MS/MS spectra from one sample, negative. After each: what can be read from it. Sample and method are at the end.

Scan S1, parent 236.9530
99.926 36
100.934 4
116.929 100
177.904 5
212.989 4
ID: Probably not a sample metabolite as such: iron adduct ion, FeC5H9O5S-. Elutes at 17.2 min. CE 77.

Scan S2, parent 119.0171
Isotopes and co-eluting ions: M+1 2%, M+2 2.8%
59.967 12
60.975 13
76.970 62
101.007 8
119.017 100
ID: Tentative composition C4H7O2S-. Class: Sulfonyls. Elutes at 17.2 min. CE 77.
Assigned peaks: 119.017 C4H7O2S- precursor; 101.007 C4H5OS- (H2O lost); 76.970 CHO2S- (C3H6 lost); 60.975 CHOS- (C3H6O lost)

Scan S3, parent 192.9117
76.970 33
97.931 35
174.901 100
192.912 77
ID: Reads as inorganic or metal-containing ion. This scan alone may not settle the call. Elutes at 17.2 min. CE 77.

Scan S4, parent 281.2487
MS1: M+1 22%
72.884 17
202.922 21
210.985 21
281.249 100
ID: Composition C18H33O2-; not identified further. Elutes at 17.2 min. CE 77.

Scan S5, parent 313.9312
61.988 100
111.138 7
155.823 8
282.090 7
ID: Reads as inorganic or metal-containing ion. This scan alone may not settle the call. Elutes at 17.2 min. CE 77.

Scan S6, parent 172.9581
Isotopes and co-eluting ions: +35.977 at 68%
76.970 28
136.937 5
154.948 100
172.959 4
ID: Tentative composition C2H5O5S2-. Another ion of the same compound would help confirm this. Elutes at 17.2 min. CE 77.
Assigned peaks: 172.959 C2H5O5S2- precursor; 154.948 C2H3O4S2- (H2O lost); 136.937 C2HO3S2- (2 H2O lost); 76.970 CHO2S- (CH4O3S lost)

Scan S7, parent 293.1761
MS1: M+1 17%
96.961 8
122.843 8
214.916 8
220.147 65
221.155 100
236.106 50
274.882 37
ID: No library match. Formula candidates: C17H25O4-, score 0.82. Elutes at 17.2 min. CE 77.

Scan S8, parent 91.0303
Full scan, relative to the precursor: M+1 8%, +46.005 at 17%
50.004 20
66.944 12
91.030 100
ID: Ion C5H3N2-, likely [M-H]- of C5H4N2; structure open. This scan alone may not settle the call. Elutes at 17.2 min. CE 77.
Assigned peaks: 91.030 C5H3N2- precursor; 50.004 C3N- (C2H3N lost)
Ranked candidates for C5H4N2 [M-H]-: Pyrrole-2-carbonitrile, N#Cc1ccc[nH]1: 30%; 1H-pyrrole-3-carbonitrile, N#Cc1cc[nH]c1: 5%; other: 65%

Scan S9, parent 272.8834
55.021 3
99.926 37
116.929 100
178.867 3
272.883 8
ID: Reads as inorganic or metal-containing ion. Elutes at 17.2 min. CE 77.

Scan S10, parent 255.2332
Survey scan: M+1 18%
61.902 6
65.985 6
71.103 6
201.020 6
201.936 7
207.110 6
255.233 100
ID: Tentative composition C16H31O2-. Elutes at 17.2 min. CE 77.

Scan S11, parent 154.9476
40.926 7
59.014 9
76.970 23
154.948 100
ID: Reads as inorganic or metal-containing ion. The spectrum may be mixed. Elutes at 17.2 min. CE 77.

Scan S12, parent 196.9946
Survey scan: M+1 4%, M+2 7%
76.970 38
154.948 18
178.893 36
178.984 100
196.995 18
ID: Reads as inorganic or metal-containing ion. Elutes at 17.2 min. CE 77.

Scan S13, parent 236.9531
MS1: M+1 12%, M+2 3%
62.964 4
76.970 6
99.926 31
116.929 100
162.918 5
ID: Reads as metal adduct ion. Elutes at 17.2 min. CE 77.

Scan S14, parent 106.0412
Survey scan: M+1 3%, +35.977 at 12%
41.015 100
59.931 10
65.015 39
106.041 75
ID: Ion C5H4N3-, likely [M-H]- of C5H5N3; structure open. Elutes at 17.2 min. CE 77.
Assigned peaks: 106.041 C5H4N3- precursor; 65.015 C3HN2- (C2H3N lost)

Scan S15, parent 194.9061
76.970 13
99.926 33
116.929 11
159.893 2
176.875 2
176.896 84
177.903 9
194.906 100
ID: Reads as inorganic or metal-containing ion. Elutes at 17.2 min. CE 77.

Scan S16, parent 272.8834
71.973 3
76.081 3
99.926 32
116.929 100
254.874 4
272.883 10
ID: Reads as inorganic or metal-containing ion. This scan alone may not settle the call. Elutes at 17.2 min. CE 77.

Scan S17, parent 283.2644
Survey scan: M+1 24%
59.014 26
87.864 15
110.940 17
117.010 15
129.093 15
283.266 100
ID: Composition C18H35O2-; not identified further. Elutes at 17.2 min. CE 77.

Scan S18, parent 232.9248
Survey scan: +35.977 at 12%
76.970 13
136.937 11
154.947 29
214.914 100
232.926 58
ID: Reads as inorganic or metal-containing ion. Elutes at 17.2 min. CE 77.

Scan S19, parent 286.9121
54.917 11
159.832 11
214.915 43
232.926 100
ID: Reads as inorganic or metal-containing ion. Elutes at 17.2 min. CE 77.

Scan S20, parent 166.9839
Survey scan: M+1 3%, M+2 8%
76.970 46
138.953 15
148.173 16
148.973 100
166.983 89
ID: Reads as inorganic or metal-containing ion. Elutes at 17.2 min. CE 77.

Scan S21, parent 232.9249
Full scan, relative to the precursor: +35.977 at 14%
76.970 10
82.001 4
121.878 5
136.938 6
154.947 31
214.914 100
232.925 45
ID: Reads as inorganic or metal-containing ion. Elutes at 17.2 min. CE 77.

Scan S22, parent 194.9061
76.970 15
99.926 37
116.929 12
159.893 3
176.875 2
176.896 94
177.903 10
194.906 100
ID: Reads as inorganic or metal-containing ion. Elutes at 17.2 min. CE 77.

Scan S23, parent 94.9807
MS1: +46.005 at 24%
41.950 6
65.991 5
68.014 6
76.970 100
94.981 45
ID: Ion CH3O3S-, likely [M-H]- of CH4O3S; structure open. Elutes at 17.1 min. CE 77.
Assigned peaks: 94.981 CH3O3S- precursor; 76.970 CHO2S- (H2O lost)
Ranked candidates for CH4O3S [M-H]-: Methanesulfonic acid, CS(=O)(=O)O: 32%; C=S(=O)(O)O: 4%; other: 64%

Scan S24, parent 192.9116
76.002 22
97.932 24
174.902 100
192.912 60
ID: Reads as inorganic or metal-containing ion. This scan alone may not settle the call. Elutes at 17.1 min. CE 77.

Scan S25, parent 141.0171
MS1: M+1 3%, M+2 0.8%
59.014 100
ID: Tentative composition C4H6NaO4-. Another ion of the same compound would help confirm this. Elutes at 17.2 min. CE 77.
Assigned peaks: 59.014 C2H3O2- (C2H3NaO2 lost)

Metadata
Sample origin: Escherichia coli
MS platform: Thermo Orbitrap Exploris 240
Preparation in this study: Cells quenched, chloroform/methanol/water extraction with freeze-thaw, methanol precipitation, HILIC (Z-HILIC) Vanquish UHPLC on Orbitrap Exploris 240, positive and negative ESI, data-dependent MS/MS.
Run details: time: 4 h; dose: 4x MIC; strain: clinical isolate; material: bacterial cell pellet
Project: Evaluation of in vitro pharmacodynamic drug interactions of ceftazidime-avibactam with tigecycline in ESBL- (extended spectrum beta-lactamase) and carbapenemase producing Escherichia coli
